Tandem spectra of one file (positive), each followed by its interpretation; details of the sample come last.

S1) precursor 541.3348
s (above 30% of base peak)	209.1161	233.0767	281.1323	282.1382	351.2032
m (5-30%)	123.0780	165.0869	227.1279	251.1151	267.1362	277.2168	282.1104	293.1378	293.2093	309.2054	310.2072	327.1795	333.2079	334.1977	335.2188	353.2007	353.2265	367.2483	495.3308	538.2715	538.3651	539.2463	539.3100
Precursor loses CH2O2 to 495.3308. Formula candidates: C28H49N2O6S+ (97% of fragment height). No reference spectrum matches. RT 4.9 min.

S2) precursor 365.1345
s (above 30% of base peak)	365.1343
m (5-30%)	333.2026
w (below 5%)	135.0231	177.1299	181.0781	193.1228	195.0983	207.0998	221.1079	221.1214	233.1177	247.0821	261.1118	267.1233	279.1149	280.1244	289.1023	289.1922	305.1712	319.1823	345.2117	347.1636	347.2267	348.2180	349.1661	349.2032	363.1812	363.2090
Best ion formula, uncertain: C20H22NaO5+. Another ion of the same compound would help confirm this. RT 5.0 min.

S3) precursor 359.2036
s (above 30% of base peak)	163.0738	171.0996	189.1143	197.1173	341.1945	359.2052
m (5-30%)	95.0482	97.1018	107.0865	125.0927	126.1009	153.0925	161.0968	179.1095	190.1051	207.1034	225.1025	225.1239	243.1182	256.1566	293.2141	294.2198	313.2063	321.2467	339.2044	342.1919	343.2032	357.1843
Precursor loses H2O to 341.1945. By mass alone: 107.0865 C8H11+, 97.1018 C7H13+. No confident formula. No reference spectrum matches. RT 5.0 min.

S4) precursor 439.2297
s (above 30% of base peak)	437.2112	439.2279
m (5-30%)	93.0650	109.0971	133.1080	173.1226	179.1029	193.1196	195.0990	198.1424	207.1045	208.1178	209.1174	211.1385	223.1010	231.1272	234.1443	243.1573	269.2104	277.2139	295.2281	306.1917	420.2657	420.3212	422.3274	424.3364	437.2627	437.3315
Best ion formula, uncertain: C21H36NaO8+. Another ion of the same compound would help confirm this. RT 5.0 min.

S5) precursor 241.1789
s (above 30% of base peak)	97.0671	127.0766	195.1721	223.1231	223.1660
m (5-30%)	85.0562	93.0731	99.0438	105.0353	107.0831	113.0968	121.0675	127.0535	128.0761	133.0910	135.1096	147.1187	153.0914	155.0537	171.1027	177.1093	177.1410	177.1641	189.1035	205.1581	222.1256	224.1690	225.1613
Best ion formula, uncertain: C14H25O3+. RT 5.0 min.

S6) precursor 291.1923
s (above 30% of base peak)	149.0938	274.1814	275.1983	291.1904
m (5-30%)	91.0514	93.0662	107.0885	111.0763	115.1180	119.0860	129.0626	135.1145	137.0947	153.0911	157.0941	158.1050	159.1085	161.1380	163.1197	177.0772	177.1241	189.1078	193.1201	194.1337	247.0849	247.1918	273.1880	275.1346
By mass alone: 119.0860 C9H11+. No confident formula. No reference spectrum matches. RT 5.0 min.

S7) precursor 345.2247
s (above 30% of base peak)	163.0745 [C10H11O2+ (loss of C8H22O4)]	189.1126 [C9H17O4+ (loss of C9H16O2)]	327.2172 [C18H31O5+ (loss of H2O)]
m (5-30%)	87.0404	95.0861 [C7H11+]	97.1020 [C7H13+]	105.0329 [C7H5O+]	106.0346	107.0778	125.0907	153.0966	154.0982	164.0798	169.1174	172.1391	183.1048	189.0890	191.1012	191.1459	209.0006	213.0879	247.0866	291.1942 [C18H27O3+ (loss of 3 H2O)]	294.2209	309.2020	328.2013	329.1736	343.2189
Best ion formula, uncertain: C18H33O6+. Another ion of the same compound would help confirm this. Estimated probability 0.50. RT 5.0 min.

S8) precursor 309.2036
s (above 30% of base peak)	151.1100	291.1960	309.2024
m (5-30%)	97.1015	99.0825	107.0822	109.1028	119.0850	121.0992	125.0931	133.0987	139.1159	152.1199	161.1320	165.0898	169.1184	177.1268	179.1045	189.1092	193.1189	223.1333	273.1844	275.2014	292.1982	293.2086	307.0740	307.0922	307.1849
Precursor loses H2O to 291.1960, 2 H2O to 273.1844. By mass alone: 109.1028 C8H13+, 97.1015 C7H13+. Formula candidates: C16H30NaO4+ (79% of fragment height). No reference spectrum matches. RT 5.0 min.

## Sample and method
Organism: Homo sapiens
Mass spectrometer: maXis
Preparation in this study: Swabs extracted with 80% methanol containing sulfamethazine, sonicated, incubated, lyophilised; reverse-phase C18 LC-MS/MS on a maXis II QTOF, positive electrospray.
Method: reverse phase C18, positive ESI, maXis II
Extract: 80% methanol
Material: skin swab
Clinical group: deceased
Treatment: decomposition of donor body outdoors
Dataset: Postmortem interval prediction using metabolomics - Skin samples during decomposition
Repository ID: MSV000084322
